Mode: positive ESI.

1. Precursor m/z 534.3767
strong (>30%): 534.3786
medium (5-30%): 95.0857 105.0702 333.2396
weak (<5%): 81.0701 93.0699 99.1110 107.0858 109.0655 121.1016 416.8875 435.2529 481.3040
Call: Small ions: 121.1016 C9H13+, 107.0858 C8H11+, 105.0702 C8H9+, 95.0857 C7H11+, 93.0699 C7H9+. It comes off at 652 s.

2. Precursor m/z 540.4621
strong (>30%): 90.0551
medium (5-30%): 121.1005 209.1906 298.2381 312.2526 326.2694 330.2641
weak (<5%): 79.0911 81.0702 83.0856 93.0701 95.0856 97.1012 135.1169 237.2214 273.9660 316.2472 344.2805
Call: Small ions: 121.1005 C9H13+, 90.0551 C3H8NO2+. It comes off at 747 s.

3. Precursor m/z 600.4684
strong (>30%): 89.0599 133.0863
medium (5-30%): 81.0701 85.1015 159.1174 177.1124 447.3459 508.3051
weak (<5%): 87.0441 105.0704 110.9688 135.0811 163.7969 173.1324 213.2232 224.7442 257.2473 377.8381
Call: Small ions: 159.1174 C12H15+, 133.0863 C6H13O3+, 89.0599 C4H9O2+, 85.1015 C6H13+, 81.0701 C6H9+. Often a marker: 133.0863 (polyethylene glycol unit), 89.0599 (polyethylene glycol unit); isomers are possible. It comes off at 651 s.

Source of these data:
Source given for the study: environmental samples
Mass spectrometer: Q Exactive
Study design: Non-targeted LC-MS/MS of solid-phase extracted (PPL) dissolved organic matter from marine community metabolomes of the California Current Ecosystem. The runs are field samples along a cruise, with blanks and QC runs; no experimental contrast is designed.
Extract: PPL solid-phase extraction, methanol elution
Latitude and longitude as deposited: 34.85 N, 121.45 W
Material: seawater dissolved organic matter
Method: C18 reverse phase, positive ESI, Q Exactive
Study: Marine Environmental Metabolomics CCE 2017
